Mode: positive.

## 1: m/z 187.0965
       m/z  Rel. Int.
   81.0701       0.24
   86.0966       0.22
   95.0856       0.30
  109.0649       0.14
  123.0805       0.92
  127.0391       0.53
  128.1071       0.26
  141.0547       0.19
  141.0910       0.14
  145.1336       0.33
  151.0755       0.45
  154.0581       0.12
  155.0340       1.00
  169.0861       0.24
Precursor loses H2O to 169.0861, 2 H2O to 151.0755, CH2O2 to 141.0910, C2H6O to 141.0547. By mass alone: 95.0856 C7H11+, 81.0701 C6H9+. RT 1.6 min.

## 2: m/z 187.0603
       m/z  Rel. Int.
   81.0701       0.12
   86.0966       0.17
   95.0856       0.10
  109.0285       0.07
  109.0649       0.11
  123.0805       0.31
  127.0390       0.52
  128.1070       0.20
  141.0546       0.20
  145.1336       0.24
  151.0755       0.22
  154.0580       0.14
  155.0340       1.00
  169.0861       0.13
Precursor loses CH4O to 155.0340, CH2O2 to 141.0546, C2H4O2 to 127.0390. By mass alone: 81.0701 C6H9+. RT 1.6 min.

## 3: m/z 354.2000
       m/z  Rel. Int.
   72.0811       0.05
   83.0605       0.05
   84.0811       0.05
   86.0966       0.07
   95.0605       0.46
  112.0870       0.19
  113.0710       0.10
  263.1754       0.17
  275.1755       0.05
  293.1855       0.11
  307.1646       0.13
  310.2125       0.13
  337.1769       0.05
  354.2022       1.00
Ion formula probably C17H28N3O5+. RT 1.7 min.
Peak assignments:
- 72.0811 C4H10N+
- 83.0605 C4H7N2+
- 84.0811 C5H10N+
- 86.0966 C5H12N+
- 95.0605 C5H7N2+
- 112.0870 C5H10N3+
- 113.0710 C5H9N2O+
- 263.1754 C15H23N2O2+ (loss of C2H5NO3)
- 275.1755 C16H23N2O2+ (loss of CH5NO3)
- 293.1855 C16H25N2O3+ (loss of CH3NO2)
- 307.1646 C16H23N2O4+ (loss of CH5NO)
- 310.2125 C16H28N3O3+ (loss of CO2)
- 337.1769 C17H25N2O5+ (loss of NH3)
- 354.2022 precursor

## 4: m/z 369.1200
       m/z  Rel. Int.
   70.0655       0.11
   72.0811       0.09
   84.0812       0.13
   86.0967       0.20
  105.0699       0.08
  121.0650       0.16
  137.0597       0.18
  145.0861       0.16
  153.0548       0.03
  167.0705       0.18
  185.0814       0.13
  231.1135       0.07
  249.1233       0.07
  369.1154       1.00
By mass alone: 121.0650 C8H9O+, 105.0699 C8H9+, 86.0967 C5H12N+, 84.0812 C5H10N+, 72.0811 C4H10N+, 70.0655 C4H8N+. Commonly read as 86.0967 (leucine or isoleucine immonium), 84.0812 (lysine or pipecolate immonium), 70.0655 (proline immonium), though other structures fit. Formula candidates: C18H17N4O5+ (score 0.13, explains 97%). RT 1.7 min.

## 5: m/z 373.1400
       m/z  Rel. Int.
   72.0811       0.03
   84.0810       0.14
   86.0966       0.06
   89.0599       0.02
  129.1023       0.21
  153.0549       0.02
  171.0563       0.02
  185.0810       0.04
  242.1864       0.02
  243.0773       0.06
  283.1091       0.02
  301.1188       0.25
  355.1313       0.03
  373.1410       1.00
Precursor loses H2O to 355.1313. Formula candidates: C19H21N2O6+ (score 0.78, explains 87%); C14H26N2NaO6S+ (score 0.21, explains 97%). Top candidate: [M+H]+ of C19H20N2O6. Under C19H21N2O6+: fragments: 301.1188 C16H17N2O4+, 283.1091 C16H15N2O3+, 243.0773 C13H11N2O3+, 185.0810 C9H13O4+, 171.0563 C10H7N2O+, 153.0549 C8H9O3+, 129.1023 C6H13N2O+, 89.0599 C4H9O2+, 86.0966 C5H12N+, 84.0810 C5H10N+, 72.0811 C4H10N+. RT 1.7 min.

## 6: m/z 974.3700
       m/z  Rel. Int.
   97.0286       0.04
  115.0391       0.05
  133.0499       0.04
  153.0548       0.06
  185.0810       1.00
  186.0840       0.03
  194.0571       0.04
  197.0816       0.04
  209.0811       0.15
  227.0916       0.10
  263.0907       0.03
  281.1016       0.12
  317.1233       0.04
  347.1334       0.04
Ion formula probably C40H64NO26+. RT 1.8 min.
Peak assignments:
- 115.0391 C5H7O3+
- 153.0548 C8H9O3+
- 185.0810 C9H13O4+
- 197.0816 C10H13O4+
- 209.0811 C11H13O4+
- 227.0916 C11H15O5+
- 281.1016 C14H17O6+

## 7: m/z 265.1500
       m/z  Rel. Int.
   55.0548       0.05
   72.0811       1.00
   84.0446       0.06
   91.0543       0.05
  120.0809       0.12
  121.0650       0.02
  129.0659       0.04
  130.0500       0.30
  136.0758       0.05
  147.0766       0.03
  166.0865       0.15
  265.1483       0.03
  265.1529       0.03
By mass alone: 130.0500 C5H8NO3+, 120.0809 C8H10N+, 84.0446 C4H6NO+, 72.0811 C4H10N+, 55.0548 C4H7+. Formula candidates: C9H21N4O5+ (score 0.11, explains 84%). RT 1.8 min.

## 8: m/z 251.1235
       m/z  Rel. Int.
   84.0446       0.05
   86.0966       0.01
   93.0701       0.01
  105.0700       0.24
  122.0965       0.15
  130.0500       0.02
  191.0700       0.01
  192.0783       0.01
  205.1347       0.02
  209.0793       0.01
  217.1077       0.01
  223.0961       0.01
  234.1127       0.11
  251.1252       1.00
By mass alone: 130.0500 C5H8NO3+, 84.0446 C4H6NO+. Commonly read as 84.0446 (glutamate or glutamine fragment), though other structures fit. RT 1.8 min.

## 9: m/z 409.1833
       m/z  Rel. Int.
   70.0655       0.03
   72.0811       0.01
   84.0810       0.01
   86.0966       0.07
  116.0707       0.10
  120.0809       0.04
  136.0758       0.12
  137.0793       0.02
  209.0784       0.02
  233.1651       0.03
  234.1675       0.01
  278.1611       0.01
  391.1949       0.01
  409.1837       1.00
By mass alone: 120.0809 C8H10N+, 116.0707 C5H10NO2+, 86.0966 C5H12N+, 84.0810 C5H10N+, 72.0811 C4H10N+, 70.0655 C4H8N+. Commonly read as 120.0809 (phenylalanine immonium), 86.0966 (leucine or isoleucine immonium), 70.0655 (proline immonium), though other structures fit. RT 1.9 min.

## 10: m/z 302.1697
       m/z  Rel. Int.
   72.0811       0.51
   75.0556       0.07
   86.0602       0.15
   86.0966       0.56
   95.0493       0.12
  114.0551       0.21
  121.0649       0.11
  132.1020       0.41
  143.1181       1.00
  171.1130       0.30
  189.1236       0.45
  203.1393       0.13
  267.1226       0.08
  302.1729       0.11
Likely formula C13H23N3O5 ([M+H]+, ion C13H24N3O5+). RT 1.9 min.
Peak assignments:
- 72.0811 C4H10N+
- 75.0556 C2H7N2O+
- 86.0602 C4H8NO+
- 86.0966 C5H12N+
- 95.0493 C6H7O+
- 114.0551 C5H8NO2+
- 121.0649 C8H9O+
- 132.1020 C6H14NO2+
- 143.1181 C7H15N2O+
- 171.1130 C8H15N2O2+
- 189.1236 C8H17N2O3+
- 203.1393 C9H19N2O3+ (loss of C4H5NO2)
- 302.1729 precursor

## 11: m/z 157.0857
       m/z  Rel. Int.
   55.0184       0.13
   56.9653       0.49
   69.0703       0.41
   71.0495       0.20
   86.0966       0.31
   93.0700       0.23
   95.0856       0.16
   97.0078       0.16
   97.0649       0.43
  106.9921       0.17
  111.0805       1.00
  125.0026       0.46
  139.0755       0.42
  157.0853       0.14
Precursor loses H2O to 139.0755, CH2O2 to 111.0805, C2H4O2 to 97.0649, CH2O2 + H2O to 93.0700. By mass alone: 95.0856 C7H11+, 93.0700 C7H9+, 71.0495 C4H7O+, 69.0703 C5H9+, 55.0184 C3H3O+. RT 1.9 min.

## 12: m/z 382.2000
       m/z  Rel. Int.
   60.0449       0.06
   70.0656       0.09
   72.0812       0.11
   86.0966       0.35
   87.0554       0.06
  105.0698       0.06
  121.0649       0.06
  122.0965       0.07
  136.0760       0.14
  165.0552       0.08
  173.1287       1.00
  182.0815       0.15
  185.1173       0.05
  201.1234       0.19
Likely formula C18H27N3O6 ([M+H]+, ion C18H28N3O6+). Likely class: Polypeptides. RT 1.9 min.
Structure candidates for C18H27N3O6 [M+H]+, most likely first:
- Ser-Leu-Tyr, CC(C)CC(NC(=O)C(N)CO)C(=O)NC(Cc1ccc(O)cc1)C(=O)O: 0.30
- Ser-Ile-Tyr, CCC(C)C(NC(=O)C(N)CO)C(=O)NC(Cc1ccc(O)cc1)C(=O)O: 0.12
- none of these: 0.58
Peak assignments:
- 60.0449 C2H6NO+
- 70.0656 C4H8N+
- 72.0812 C4H10N+
- 86.0966 C5H12N+
- 87.0554 C3H7N2O+
- 105.0698 C8H9+
- 121.0649 C8H9O+
- 122.0965 C8H12N+
- 136.0760 C8H10NO+
- 165.0552 C9H9O3+
- 173.1287 C8H17N2O2+
- 182.0815 C9H12NO3+
- 185.1173 C10H17O3+
- 201.1234 C9H17N2O3+

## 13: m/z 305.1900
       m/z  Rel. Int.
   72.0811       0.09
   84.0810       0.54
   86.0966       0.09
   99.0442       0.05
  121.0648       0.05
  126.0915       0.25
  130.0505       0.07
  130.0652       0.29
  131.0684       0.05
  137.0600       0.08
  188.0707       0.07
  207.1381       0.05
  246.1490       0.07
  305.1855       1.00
By mass alone: 130.0505 C5H8NO3+, 86.0966 C5H12N+, 84.0810 C5H10N+, 72.0811 C4H10N+. Commonly read as 86.0966 (leucine or isoleucine immonium), 84.0810 (lysine or pipecolate immonium), though other structures fit. RT 2.1 min.

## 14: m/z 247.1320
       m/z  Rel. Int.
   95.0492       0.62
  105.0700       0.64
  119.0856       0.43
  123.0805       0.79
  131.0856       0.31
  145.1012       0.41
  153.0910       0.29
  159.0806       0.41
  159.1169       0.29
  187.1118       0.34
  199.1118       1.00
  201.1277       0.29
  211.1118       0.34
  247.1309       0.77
Composition C13H20NaO3+; not identified further. Another ion of the same compound would help confirm this. RT 2.1 min.
Peak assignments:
- 95.0492 C6H7O+
- 105.0700 C8H9+
- 119.0856 C9H11+
- 131.0856 C10H11+
- 145.1012 C11H13+
- 153.0910 C9H13O2+ (loss of C4H7NaO)
- 159.0806 C11H11O+ (loss of C2H9NaO2)
- 159.1169 C12H15+ (loss of CH5NaO3)
- 187.1118 C13H15O+ (loss of H5NaO2)
- 247.1309 precursor

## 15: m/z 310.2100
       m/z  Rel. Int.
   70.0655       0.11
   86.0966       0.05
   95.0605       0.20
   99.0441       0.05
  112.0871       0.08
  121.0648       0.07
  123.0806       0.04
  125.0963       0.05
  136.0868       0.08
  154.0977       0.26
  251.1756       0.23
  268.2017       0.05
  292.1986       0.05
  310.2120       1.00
Likely formula C16H27N3O3 ([M+H]+, ion C16H28N3O3+). RT 2.1 min.
Peak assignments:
- 70.0655 C4H8N+
- 86.0966 C5H12N+
- 95.0605 C5H7N2+
- 99.0441 C5H7O2+
- 112.0871 C5H10N3+
- 121.0648 C8H9O+
- 136.0868 C7H10N3+
- 154.0977 C7H12N3O+
- 251.1756 C14H23N2O2+ (loss of C2H5NO)
- 268.2017 C14H26N3O2+ (loss of C2H2O)
- 310.2120 precursor

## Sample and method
Organism or sample type: Homo sapiens
MS platform: Q Exactive
Method: C18 positive ESI, Q Exactive
Extract: ethanol-water (9:1)
Material: vagina
Clinical group: healthy
Dataset: Amerindians UrbanizationGradient
Repository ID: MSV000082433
